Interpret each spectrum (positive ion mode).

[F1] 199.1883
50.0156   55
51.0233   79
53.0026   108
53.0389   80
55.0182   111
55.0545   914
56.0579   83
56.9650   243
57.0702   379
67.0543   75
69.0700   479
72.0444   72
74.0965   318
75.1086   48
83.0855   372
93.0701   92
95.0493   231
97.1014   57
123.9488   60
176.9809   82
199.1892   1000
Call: Likely formula C12H23NO ([M+H]+, ion C12H24NO+). The selected precursor is its M+1 isotope peak. Estimated probability 0.92. Retention 1.6 min.

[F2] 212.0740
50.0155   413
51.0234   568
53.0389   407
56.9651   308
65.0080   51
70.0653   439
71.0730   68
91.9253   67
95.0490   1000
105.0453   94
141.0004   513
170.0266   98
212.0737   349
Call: Tentative composition C10H14NO2S+. Estimated probability 0.54. Retention 1.6 min.
Chance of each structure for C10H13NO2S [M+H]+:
- 1-(benzenesulfonyl)pyrrolidine, O=S(=O)(c1ccccc1)N1CCCC1, p=44%
- none of these, p=56%

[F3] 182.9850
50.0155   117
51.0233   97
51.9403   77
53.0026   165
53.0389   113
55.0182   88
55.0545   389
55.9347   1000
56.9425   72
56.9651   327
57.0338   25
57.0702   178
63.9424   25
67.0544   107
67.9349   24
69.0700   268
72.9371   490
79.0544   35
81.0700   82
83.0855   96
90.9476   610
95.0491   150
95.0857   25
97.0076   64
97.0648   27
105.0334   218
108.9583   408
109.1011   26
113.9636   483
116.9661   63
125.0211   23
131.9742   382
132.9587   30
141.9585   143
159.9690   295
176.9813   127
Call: Reads as inorganic or metal-containing ion. Estimated probability 0.80. Retention 1.6 min.

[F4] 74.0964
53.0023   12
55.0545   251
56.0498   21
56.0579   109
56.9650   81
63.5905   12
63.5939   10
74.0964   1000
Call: Tentative composition C4H12N+. Retention 1.6 min.

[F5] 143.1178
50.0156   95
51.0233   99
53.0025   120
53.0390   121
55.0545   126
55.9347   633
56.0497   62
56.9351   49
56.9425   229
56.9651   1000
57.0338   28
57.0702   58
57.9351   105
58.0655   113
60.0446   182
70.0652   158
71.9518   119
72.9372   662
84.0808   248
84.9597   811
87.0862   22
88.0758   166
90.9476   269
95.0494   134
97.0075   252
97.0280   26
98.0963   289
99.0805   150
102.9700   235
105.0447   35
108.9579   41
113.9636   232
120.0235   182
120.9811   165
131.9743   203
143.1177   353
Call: Tentative composition C7H15N2O+. Possibly formed in the source. Some main peaks are unassigned, so the spectrum may be mixed. Retention 1.6 min.

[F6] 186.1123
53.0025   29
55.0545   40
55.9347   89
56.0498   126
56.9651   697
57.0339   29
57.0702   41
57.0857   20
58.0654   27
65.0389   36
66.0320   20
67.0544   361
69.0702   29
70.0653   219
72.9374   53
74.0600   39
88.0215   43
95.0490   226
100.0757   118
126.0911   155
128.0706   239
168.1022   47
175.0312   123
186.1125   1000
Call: Likely formula C9H15NO3 ([M+H]+, ion C9H16NO3+). This scan alone may not settle the call. Estimated probability 0.74. Retention 1.6 min.

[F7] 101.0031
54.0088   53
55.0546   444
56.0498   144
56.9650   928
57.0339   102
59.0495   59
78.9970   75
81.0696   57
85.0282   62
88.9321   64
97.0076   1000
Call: The ion is C2H6NaOS+. This ion alone may not settle the call. Some main peaks are unassigned, so the spectrum may be mixed. Retention 1.6 min.

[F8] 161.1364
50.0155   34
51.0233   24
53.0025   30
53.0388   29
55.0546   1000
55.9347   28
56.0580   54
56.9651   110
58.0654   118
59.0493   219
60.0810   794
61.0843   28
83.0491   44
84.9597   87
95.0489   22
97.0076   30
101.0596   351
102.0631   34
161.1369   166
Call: The ion is C8H18NO2+. The selected precursor is its M+1 isotope peak. Estimated probability 0.96. Retention 1.6 min.

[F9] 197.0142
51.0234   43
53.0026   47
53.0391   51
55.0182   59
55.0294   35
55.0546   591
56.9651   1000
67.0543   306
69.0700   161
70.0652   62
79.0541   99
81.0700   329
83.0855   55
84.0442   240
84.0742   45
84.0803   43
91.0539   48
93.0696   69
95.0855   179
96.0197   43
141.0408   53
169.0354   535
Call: Unknown. Retention 1.6 min.

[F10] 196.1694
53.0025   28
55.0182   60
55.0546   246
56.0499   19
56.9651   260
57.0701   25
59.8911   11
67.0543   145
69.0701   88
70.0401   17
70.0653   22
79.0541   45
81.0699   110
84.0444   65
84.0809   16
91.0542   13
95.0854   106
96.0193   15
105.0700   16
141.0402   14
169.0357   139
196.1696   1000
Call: Likely formula C12H21NO ([M+H]+, ion C12H22NO+). Estimated probability 0.82. Retention 1.7 min.

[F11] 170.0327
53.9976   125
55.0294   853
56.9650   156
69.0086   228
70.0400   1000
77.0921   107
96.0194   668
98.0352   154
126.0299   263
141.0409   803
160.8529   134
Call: Small ions: 96.0194 C3H2N3O+, 70.0400 C2H4N3+, 69.0086 C2HN2O+, 55.0294 C2H3N2+. Retention 1.7 min.

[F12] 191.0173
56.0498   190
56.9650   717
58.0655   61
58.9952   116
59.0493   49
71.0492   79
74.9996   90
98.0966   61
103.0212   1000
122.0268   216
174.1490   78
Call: The ion is C5H4N4NaO3+. This ion alone may not settle the call. Some main peaks are unassigned, so the spectrum may be mixed. Retention 1.7 min.

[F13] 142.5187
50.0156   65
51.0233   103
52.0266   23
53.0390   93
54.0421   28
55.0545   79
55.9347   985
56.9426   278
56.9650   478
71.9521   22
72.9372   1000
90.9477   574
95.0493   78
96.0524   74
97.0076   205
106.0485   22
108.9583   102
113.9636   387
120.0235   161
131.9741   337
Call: Not annotated. Retention 1.7 min.

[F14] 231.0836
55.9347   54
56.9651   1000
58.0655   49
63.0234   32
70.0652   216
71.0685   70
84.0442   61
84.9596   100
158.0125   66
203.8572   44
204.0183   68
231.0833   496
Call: Small ions: 84.0442 C4H6NO+, 70.0652 C4H8N+. Retention 1.7 min.

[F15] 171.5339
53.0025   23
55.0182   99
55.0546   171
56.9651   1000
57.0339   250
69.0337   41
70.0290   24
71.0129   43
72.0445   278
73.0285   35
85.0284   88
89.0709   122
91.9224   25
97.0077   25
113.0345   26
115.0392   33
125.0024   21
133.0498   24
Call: Unknown. Retention 1.7 min.

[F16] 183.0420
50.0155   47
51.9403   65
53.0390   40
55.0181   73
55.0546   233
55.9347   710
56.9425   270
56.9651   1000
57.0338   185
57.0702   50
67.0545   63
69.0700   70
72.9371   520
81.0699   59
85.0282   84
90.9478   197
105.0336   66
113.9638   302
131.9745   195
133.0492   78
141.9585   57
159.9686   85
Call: Reads as iron adduct ion (FeC3H15N2O3+). Estimated probability 0.77. Retention 1.7 min.

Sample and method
Organism or sample type: Homo sapiens
Instrument: Q Exactive
Material: plasma
Clinical group: first episode psychosis
Data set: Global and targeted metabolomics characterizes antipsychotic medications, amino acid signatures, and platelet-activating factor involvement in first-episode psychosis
